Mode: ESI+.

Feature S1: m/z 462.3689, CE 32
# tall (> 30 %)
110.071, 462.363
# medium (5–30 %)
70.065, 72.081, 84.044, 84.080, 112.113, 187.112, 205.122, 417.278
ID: Tentative formulas, best first: C27H48N3O3+ (score 0.71, explains 78%). Top candidate: [M+H]+ of C27H47N3O3. If C27H48N3O3+: fragments: 205.122 C13H17O2+, 187.112 C13H15O+, 112.113 C7H14N+, 110.071 C5H8N3+, 84.080 C5H10N+, 84.044 C4H6NO+, 72.081 C4H10N+, 70.065 C4H8N+. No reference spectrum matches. It comes off at 6.9 min.

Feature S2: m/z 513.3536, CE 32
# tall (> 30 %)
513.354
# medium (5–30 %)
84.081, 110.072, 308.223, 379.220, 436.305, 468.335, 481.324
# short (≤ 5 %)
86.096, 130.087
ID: Small ions: 130.087 C6H12NO2+, 110.072 C5H8N3+, 86.096 C5H12N+, 84.081 C5H10N+. Possible markers: 110.072 (histidine immonium), 86.096 (leucine or isoleucine immonium), 84.081 (lysine or pipecolate immonium). Formula: undetermined. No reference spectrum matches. It comes off at 7.0 min.

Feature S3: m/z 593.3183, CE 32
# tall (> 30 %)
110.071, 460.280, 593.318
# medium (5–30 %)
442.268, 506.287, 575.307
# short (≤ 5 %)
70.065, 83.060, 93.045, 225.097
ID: Mass differences fit H2O to 575.307. Tentative formulas, best first: C29H45N4O9+ (score 0.58, explains 94%). Top candidate: [M+H]+ of C29H44N4O9. If C29H45N4O9+: assigned ions: 575.307 C29H43N4O8+, 506.287 C26H40N3O7+, 460.280 C25H38N3O5+, 225.097 C8H17O7+, 110.071 C5H8N3+, 83.060 C4H7N2+, 70.065 C4H8N+. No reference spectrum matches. It comes off at 7.0 min.

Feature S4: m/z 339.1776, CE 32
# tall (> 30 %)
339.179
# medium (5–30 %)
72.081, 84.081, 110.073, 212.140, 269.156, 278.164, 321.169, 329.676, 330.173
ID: Small ions: 84.081 C5H10N+, 72.081 C4H10N+. Possible markers: 84.081 (lysine or pipecolate immonium). Formula: undetermined. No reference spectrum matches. It comes off at 6.9 min.

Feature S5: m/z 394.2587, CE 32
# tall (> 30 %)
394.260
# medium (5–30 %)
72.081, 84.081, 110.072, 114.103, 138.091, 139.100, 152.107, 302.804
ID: Tentative composition C22H36NO5+. A better scan would help confirm this. It comes off at 7.0 min.
Peak formulas, by exact mass: 72.081 = C4H10N+; 84.081 = C5H10N+; 138.091 = C8H12NO+; 152.107 = C9H14NO+; 394.260 = precursor

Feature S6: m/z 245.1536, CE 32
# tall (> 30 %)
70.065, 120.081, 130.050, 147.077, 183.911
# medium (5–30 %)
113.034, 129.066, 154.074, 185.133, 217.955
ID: Small ions: 70.065 C4H8N+. Possible markers: 70.065 (proline immonium). Formula: undetermined. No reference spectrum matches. The spectrum may be mixed. It comes off at 6.9 min.

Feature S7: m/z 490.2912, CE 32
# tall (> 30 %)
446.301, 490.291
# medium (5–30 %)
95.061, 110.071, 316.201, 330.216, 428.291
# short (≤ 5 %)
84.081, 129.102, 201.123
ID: Tentative composition C26H40N3O6+. It comes off at 7.0 min.
Peak formulas, by exact mass: 95.061 = C5H7N2+; 110.071 = C5H8N3+; 201.123 = C9H17N2O3+; 316.201 = C18H26N3O2+ loss of C8H14O4; 428.291 = C25H38N3O3+ loss of CH2O3; 446.301 = C25H40N3O4+ loss of CO2; 490.291 = precursor

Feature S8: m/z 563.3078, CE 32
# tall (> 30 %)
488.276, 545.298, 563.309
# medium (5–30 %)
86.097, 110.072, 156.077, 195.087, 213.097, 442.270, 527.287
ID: Mass differences fit H2O to 545.298, C2H5NO2 to 488.276. Tentative formulas, best first: C28H43N4O8+ (score 0.51, explains 90%). Top candidate: [M+H]+ of C28H42N4O8. If C28H43N4O8+: main product ions: 545.298 C28H41N4O7+, 527.287 C28H39N4O6+, 488.276 C26H38N3O6+, 442.270 C25H36N3O4+, 213.097 C7H17O7+, 156.077 C6H10N3O2+, 110.072 C5H8N3+, 86.097 C5H12N+. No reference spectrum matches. The spectrum may be mixed. It comes off at 7.0 min.

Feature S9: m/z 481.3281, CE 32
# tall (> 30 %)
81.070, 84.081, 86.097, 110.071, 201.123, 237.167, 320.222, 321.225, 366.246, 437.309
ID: Tentative composition C26H45N2O6+. A better scan would help confirm this. It comes off at 6.9 min.

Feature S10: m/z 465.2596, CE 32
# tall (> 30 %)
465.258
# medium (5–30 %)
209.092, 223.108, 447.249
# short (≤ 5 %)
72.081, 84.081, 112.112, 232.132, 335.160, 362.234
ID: Composition C24H37N2O7+; not identified further. A better scan would help confirm this. It comes off at 7.0 min.
Peak formulas, by exact mass: 72.081 = C4H10N+; 84.081 = C5H10N+; 112.112 = C7H14N+; 209.092 = C10H13N2O3+; 223.108 = C11H15N2O3+; 335.160 = C17H23N2O5+ loss of C7H14O2; 362.234 = C21H32NO4+ loss of C3H5NO3; 447.249 = C24H35N2O6+ loss of H2O; 465.258 = precursor

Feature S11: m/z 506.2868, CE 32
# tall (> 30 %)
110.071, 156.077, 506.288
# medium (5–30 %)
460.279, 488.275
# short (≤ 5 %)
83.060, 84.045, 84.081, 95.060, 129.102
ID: C26H40N3O7+; most likely C26H39N3O7 as [M+H]+. No structure assigned. It comes off at 6.9 min.
Peak formulas, by exact mass: 83.060 = C4H7N2+; 84.045 = C4H6NO+; 84.081 = C5H10N+; 95.060 = C5H7N2+; 110.071 = C5H8N3+; 129.102 = C6H13N2O+; 156.077 = C6H10N3O2+; 460.279 = C25H38N3O5+ loss of CH2O2; 488.275 = C26H38N3O6+ loss of H2O; 506.288 = precursor

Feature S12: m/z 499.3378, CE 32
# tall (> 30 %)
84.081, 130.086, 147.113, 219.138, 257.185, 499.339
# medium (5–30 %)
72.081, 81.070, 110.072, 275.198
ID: Tentative composition C26H47N2O7+. It comes off at 6.9 min.
Peak formulas, by exact mass: 72.081 = C4H10N+; 81.070 = C6H9+; 84.081 = C5H10N+; 130.086 = C6H12NO2+; 147.113 = C6H15N2O2+; 219.138 = C14H19O2+; 257.185 = C13H25N2O3+; 275.198 = C13H27N2O4+; 499.339 = precursor

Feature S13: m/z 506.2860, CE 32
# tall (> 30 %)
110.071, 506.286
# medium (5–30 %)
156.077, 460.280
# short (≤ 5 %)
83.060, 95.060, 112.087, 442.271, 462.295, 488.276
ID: C26H40N3O7+; most likely C26H39N3O7 as [M+H]+. No structure assigned. It comes off at 7.0 min.
Peak formulas, by exact mass: 83.060 = C4H7N2+; 95.060 = C5H7N2+; 110.071 = C5H8N3+; 112.087 = C5H10N3+; 156.077 = C6H10N3O2+; 442.271 = C25H36N3O4+ loss of CH2O2 + H2O; 460.280 = C25H38N3O5+ loss of CH2O2; 462.295 = C25H40N3O5+ loss of CO2; 488.276 = C26H38N3O6+ loss of H2O; 506.286 = precursor

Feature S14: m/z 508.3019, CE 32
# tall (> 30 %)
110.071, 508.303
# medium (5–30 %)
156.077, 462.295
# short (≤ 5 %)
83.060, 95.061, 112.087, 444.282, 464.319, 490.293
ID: Tentative composition C26H42N3O7+. It comes off at 6.9 min.
Peak formulas, by exact mass: 83.060 = C4H7N2+; 95.061 = C5H7N2+; 110.071 = C5H8N3+; 112.087 = C5H10N3+; 156.077 = C6H10N3O2+; 462.295 = C25H40N3O5+ loss of CH2O2; 490.293 = C26H40N3O6+ loss of H2O; 508.303 = precursor

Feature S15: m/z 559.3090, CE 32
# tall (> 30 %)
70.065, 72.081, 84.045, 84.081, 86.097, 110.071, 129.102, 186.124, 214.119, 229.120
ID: C24H43N6O9+; most likely C24H42N6O9 as [M+H]+. No structure assigned. A better scan would help confirm this. The spectrum may be mixed. It comes off at 7.0 min.
Peak formulas, by exact mass: 70.065 = C4H8N+; 72.081 = C4H10N+; 84.045 = C4H6NO+; 84.081 = C5H10N+; 86.097 = C5H12N+; 110.071 = C5H8N3+; 129.102 = C6H13N2O+; 186.124 = C8H16N3O2+; 214.119 = C9H16N3O3+; 229.120 = C11H13N6+
Ranked candidates for C24H42N6O9 [M+H]+: CC(C)C(NC(=O)C(CCC(=O)O)NC(=O)C(NC(=O)C(NC(=O)C(N)CC(N)=O)C(C)C)C(C)C)C(=O)O (in silico): 0.14; something else: 0.86

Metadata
Organism or sample type: Homo sapiens
MS platform: Thermo Q Exactive HF-X Orbitrap
Sample metadata: material: seminal plasma; birth outcome: Live birth; clinical group: normal semen quality; seminal quality: NSQ; chromatography: Reversed phase; Acquity UPLC HSS T3 C18 (100 x 2.1mm, 1.8um)
Data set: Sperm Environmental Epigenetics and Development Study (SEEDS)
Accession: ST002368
